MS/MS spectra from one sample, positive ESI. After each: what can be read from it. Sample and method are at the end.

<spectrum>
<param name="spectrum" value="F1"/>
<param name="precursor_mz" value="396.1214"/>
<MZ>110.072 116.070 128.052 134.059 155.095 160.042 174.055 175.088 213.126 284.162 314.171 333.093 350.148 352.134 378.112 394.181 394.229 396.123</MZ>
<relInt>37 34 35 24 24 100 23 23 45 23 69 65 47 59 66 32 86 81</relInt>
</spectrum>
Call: Likely formula C17H21N3O6S ([M+H]+, ion C17H22N3O6S+). Confidence 0.78. RT 2.5 min.
Peaks:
  396.123 C17H22N3O6S+ precursor
  378.112 C17H20N3O5S+ (H2O lost)
  352.134 C16H22N3O4S+ (CO2 lost)
  333.093 C16H17N2O4S+ (CH5NO2 lost)
  174.055 C10H8NO2+
  160.042 C6H10NO2S+
  134.059 C8H8NO+
  128.052 C6H10NS+
  116.070 C5H10NO2+
  110.072 C5H8N3+

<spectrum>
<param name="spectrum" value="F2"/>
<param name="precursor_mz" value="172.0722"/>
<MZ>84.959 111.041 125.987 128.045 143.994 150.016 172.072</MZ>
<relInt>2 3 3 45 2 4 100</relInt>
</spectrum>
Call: [M+H]+ of C6H9N3O3: Metronidazole, Cc1ncc([N+](=O)[O-])n1CCO. This scan alone may not settle the call. Confidence 0.91. RT 1.5 min.
Structure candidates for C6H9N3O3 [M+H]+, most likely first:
  0.91 Metronidazole, Cc1ncc([N+](=O)[O-])n1CCO
  0.09 none of these
Peaks:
  172.072 C6H10N3O3+ precursor
  128.045 C4H6N3O2+ (C2H4O lost)

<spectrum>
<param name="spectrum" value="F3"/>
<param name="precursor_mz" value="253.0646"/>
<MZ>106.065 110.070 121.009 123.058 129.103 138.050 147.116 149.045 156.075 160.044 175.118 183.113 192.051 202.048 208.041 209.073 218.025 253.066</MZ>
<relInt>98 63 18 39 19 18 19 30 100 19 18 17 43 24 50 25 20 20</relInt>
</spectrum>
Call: Precursor loses CO2 to 209.073, CH3NO to 208.041. No formula scored well. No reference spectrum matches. RT 2.0 min.

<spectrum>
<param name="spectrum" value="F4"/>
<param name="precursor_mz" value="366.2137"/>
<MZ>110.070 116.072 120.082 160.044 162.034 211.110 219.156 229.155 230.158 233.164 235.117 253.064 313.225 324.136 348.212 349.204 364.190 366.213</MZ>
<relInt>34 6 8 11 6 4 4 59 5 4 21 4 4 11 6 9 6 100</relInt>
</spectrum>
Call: Best ion formula, uncertain: C17H28N5O4+. Confidence 0.58. RT 2.4 min.
Structure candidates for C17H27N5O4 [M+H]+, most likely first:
  0.17 CC(C)CC(NC(=O)C1CCCN1C(=O)C(N)Cc1cnc[nH]1)C(=O)O
  0.08 CCC(C)C(NC(=O)C1CCCN1C(=O)C(N)Cc1cnc[nH]1)C(=O)O
  0.05 COC(=O)C(NC(=O)C1CCCN1C(=O)C(N)Cc1cnc[nH]1)C(C)C (in silico)
  0.70 none of these
Peaks:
  366.213 C17H28N5O4+ precursor
  235.117 C11H15N4O2+
  233.164 C14H21N2O+
  229.155 C11H21N2O3+
  120.082 C8H10N+
  110.070 C5H8N3+

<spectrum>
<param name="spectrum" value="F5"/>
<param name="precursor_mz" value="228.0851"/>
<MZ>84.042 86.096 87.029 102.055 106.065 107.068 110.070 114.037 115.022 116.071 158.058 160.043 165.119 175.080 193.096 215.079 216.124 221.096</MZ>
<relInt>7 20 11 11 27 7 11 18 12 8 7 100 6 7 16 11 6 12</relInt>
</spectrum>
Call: Small ions: 116.071 C5H10NO2+, 102.055 C4H8NO2+, 86.096 C5H12N+. Commonly read as 86.096 (leucine or isoleucine immonium), though other structures fit. No formula scored well. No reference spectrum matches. RT 2.1 min.

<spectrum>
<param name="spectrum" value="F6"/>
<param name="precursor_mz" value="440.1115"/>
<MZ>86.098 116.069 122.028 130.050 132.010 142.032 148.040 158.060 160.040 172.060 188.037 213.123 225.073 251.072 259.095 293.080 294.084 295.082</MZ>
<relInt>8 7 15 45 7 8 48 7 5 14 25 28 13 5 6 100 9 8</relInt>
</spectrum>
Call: Small ions: 116.069 C5H10NO2+, 86.098 C5H12N+. Formula candidates: C18H22N3O8S+, score 0.19. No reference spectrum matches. RT 2.5 min.

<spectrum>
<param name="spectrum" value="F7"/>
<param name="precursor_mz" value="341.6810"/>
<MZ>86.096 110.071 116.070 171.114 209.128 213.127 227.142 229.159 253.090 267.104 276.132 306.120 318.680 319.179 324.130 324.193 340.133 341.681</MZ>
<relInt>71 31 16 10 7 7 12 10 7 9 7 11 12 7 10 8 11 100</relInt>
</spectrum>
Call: Small ions: 116.070 C5H10NO2+, 86.096 C5H12N+. Commonly read as 86.096 (leucine or isoleucine immonium), though other structures fit. No formula scored well. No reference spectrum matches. RT 2.3 min.

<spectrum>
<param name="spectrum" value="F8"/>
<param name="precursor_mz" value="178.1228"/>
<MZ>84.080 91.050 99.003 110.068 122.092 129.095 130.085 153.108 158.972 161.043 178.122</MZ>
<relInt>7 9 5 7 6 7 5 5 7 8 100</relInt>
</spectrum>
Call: Best ion formula, uncertain: C11H16NO+. This scan alone may not settle the call. RT 1.5 min.

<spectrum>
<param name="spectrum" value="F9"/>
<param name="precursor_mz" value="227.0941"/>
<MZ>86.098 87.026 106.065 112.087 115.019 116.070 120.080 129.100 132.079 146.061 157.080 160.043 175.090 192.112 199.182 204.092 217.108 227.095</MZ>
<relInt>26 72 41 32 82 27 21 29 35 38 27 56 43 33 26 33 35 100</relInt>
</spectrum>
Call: Small ions: 106.065 C7H8N+, 86.098 C5H12N+. Commonly read as 86.098 (leucine or isoleucine immonium), though other structures fit. No formula scored well. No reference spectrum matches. RT 2.2 min.

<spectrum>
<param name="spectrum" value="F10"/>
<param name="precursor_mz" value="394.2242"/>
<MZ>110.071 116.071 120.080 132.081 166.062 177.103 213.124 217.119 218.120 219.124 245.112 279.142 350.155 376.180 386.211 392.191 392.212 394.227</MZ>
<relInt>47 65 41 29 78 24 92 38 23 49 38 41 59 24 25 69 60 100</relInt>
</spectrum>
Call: Small ions: 132.081 C9H10N+, 116.071 C5H10NO2+. No formula scored well. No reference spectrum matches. RT 2.4 min.

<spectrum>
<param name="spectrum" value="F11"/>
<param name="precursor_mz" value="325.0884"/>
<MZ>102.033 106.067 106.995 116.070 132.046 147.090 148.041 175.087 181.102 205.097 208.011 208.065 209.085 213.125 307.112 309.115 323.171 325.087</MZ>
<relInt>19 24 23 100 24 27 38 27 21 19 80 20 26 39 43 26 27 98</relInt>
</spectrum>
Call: Likely formula C11H20N2O5S2 ([M+H]+, ion C11H21N2O5S2+). This scan alone may not settle the call. Confidence 0.76. RT 1.8 min.
Peaks:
  325.087 C11H21N2O5S2+ precursor
  213.125 C10H17N2O3+
  209.085 C8H17O4S+
  208.065 C7H14NO4S+
  208.011 C6H10NO3S2+
  205.097 C11H13N2O2+
  181.102 C6H17N2O2S+
  175.087 C10H11N2O+
  148.041 C5H10NO2S+
  147.090 C9H11N2+
  132.046 C8H6NO+
  116.070 C5H10NO2+
  106.067 C7H8N+
  102.033 C7H4N+

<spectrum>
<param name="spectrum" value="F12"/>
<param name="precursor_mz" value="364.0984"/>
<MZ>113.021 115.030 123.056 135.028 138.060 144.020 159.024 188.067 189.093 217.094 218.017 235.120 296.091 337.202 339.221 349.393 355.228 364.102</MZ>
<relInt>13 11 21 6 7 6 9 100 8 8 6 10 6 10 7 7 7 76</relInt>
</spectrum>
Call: Likely formula C12H17N3O10 ([M+H]+, ion C12H18N3O10+). This scan alone may not settle the call. Confidence 0.91. RT 1.2 min.
Structure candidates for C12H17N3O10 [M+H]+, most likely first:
  0.43 O=C(O)C1OC(OCCn2c([N+](=O)[O-])cnc2CO)C(O)C(O)C1O
  0.07 O=C(O)C1OC(OCc2ncc([N+](=O)[O-])n2CCO)C(O)C(O)C1O (in silico)
  0.50 none of these
Peaks:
  364.102 C12H18N3O10+ precursor
  188.067 C6H10N3O4+
  135.028 C4H7O5+
  123.056 C6H7N2O+

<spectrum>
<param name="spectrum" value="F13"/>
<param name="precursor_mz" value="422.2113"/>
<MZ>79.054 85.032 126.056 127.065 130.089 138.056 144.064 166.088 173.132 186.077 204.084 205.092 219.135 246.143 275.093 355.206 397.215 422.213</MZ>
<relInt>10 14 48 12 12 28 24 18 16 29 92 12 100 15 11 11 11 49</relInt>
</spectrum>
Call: Likely formula C17H31N3O9 ([M+H]+, ion C17H32N3O9+). This scan alone may not settle the call. Confidence 0.78. RT 0.8 min.
Structure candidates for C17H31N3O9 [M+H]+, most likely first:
  0.12 CC(=O)NC1C(OC(C)C(N)C(=O)NC(C(=O)O)C(C)C)OC(CO)C(O)C1O (in silico)
  0.88 none of these
Peaks:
  422.213 C17H32N3O9+ precursor
  355.206 C14H31N2O8+ (C3HNO lost)
  275.093 C15H15O5+
  246.143 C10H20N3O4+
  219.135 C9H19N2O4+
  204.084 C8H14NO5+
  186.077 C8H12NO4+
  173.132 C13H17+
  166.088 C9H12NO2+
  144.064 C6H10NO3+
  138.056 C7H8NO2+
  126.056 C6H8NO2+
  79.054 C6H7+

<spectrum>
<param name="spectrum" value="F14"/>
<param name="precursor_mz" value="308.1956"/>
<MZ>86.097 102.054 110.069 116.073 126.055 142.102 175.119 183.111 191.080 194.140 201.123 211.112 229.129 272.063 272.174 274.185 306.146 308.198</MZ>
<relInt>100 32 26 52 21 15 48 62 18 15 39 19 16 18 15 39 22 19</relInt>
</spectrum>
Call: Best ion formula, uncertain: C16H26N3O3+. This scan alone may not settle the call. Confidence 0.72. RT 2.4 min.
Peaks:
  308.198 C16H26N3O3+ precursor
  272.174 C16H22N3O+ (2 H2O lost)
  211.112 C15H15O+ (CH11N3O2 lost)
  201.123 C9H17N2O3+
  191.080 C10H11N2O2+
  183.111 C9H15N2O2+
  126.055 C6H8NO2+
  102.054 C4H8NO2+
  86.097 C5H12N+

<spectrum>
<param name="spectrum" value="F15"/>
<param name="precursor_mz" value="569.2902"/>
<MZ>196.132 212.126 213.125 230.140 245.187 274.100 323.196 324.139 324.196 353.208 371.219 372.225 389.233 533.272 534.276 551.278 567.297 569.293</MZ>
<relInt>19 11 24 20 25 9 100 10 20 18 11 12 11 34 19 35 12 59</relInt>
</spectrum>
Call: Precursor loses H2O to 551.278, 2 H2O to 533.272, C12H20O10 to 245.187. No formula scored well. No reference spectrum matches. RT 2.1 min.

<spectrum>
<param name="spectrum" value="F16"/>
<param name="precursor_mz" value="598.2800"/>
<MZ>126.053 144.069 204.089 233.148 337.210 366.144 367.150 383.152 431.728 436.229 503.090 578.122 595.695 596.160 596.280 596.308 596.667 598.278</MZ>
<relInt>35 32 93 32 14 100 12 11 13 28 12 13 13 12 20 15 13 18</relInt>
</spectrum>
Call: Likely formula C24H43N3O14 ([M+H]+, ion C24H44N3O14+). This scan alone may not settle the call. Confidence 0.85. RT 1.4 min.
Structure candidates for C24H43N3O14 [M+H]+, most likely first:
  0.09 CCC(C)C(NC(=O)C(N)C(C)OC1OC(CO)C(O)C(OC2OC(CO)C(O)C(O)C2O)C1NC(C)=O)C(=O)O (in silico)
  0.03 CC(=O)NC1C(OC(C)C(N)C(=O)NC(CC(C)C)C(=O)O)OC(CO)C(O)C1OC1OC(CO)C(O)C(O)C1O (in silico)
  0.88 none of these
Peaks:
  598.278 C24H44N3O14+ precursor
  436.229 C18H34N3O9+
  383.152 C15H27O11+
  337.210 C18H29N2O4+
  233.148 C10H21N2O4+
  126.053 C6H8NO2+

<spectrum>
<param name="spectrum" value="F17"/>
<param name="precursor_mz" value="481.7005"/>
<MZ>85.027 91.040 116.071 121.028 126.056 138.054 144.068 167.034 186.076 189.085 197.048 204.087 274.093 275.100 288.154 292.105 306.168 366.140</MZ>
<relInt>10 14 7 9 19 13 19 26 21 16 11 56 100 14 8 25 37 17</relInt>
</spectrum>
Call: Small ions: 116.071 C5H10NO2+. No formula scored well. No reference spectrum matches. RT 1.6 min.

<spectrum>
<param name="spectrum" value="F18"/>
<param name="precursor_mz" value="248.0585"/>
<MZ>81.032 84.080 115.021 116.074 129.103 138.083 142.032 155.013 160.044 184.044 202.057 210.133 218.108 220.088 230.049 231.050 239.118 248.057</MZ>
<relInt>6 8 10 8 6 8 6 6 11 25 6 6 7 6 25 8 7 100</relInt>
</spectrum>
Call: Best ion formula, uncertain: C9H14NO5S+. RT 1.7 min.

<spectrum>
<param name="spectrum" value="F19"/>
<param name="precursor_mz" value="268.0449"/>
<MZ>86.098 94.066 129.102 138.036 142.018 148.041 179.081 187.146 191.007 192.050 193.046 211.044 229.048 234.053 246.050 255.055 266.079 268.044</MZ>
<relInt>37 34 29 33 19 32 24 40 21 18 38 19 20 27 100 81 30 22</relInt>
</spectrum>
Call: Small ions: 94.066 C6H8N+. No formula scored well. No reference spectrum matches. RT 2.5 min.

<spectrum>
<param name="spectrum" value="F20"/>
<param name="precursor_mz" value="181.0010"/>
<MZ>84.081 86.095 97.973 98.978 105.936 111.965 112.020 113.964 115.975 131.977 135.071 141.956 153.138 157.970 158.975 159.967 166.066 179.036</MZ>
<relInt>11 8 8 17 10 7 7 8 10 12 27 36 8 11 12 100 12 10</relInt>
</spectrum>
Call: No formula scored well. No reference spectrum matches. RT 1.1 min.

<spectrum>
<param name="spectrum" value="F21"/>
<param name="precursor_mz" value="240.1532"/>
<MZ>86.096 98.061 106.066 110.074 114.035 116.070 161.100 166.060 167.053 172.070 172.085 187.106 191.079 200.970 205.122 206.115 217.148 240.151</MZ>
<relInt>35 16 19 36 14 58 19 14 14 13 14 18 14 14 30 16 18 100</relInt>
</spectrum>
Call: Small ions: 86.096 C5H12N+. Commonly read as 86.096 (leucine or isoleucine immonium), though other structures fit. No formula scored well. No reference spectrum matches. RT 2.4 min.

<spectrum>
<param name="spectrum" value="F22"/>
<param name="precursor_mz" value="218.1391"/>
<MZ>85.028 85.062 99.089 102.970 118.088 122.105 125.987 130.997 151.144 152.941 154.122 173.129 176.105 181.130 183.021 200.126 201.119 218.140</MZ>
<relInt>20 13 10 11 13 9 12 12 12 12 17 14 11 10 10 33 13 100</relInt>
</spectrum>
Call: Best ion formula, uncertain: C10H20NO4+. RT 0.9 min.

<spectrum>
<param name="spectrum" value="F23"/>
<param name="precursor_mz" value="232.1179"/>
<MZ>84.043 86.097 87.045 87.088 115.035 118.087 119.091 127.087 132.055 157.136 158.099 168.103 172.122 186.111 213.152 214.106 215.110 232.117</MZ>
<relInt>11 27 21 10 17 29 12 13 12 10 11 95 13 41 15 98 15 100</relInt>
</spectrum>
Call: Likely formula C10H17NO5 ([M+H]+, ion C10H18NO5+). Class: Carboxylic acids and derivatives. Confidence 0.76. RT 2.1 min.
Peaks:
  232.117 C10H18NO5+ precursor
  214.106 C10H16NO4+ (H2O lost)
  186.111 C9H16NO3+ (CH2O2 lost)
  168.103 C9H14NO2+ (CH2O2 + H2O lost)
  118.087 C5H12NO2+
  87.045 C4H7O2+
  86.097 C5H12N+
  84.043 C4H6NO+

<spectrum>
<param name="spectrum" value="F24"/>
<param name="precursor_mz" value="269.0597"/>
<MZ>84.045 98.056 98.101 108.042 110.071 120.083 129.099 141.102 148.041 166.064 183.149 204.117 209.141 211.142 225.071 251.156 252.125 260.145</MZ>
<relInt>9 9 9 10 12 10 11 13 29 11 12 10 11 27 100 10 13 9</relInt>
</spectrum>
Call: Precursor loses CO2 to 225.071. Small ions: 84.045 C4H6NO+. Formula candidates: C11H13N2O4S+, score 0.19. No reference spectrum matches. RT 1.8 min.

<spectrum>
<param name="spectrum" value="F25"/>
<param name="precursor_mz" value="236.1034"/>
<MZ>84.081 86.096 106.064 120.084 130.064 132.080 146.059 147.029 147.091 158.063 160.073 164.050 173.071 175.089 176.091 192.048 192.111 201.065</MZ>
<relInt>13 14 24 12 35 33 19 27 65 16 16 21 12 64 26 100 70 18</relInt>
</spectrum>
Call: Best ion formula, uncertain: C11H14N3O3+. This scan alone may not settle the call. Confidence 0.79. RT 2.0 min.
Peaks:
  201.065 C11H9N2O2+ (H2O + NH3 lost)
  192.111 C10H14N3O+ (CO2 lost)
  173.071 C10H9N2O+ (CH5NO2 lost)
  147.091 C9H11N2+ (C2H3NO3 lost)
  146.059 C9H8NO+ (C2H6N2O2 lost)
  132.080 C9H10N+
  130.064 C9H8N+
  106.064 C7H8N+
  84.081 C5H10N+

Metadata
Sample origin: Mus musculus
Acquired on: maXis
Preparation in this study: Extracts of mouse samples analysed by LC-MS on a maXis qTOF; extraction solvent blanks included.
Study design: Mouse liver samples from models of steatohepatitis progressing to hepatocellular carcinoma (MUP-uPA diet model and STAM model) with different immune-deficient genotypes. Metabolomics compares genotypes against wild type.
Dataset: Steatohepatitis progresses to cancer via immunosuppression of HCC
Tags: HCC, NAFLD, NASH
Accession: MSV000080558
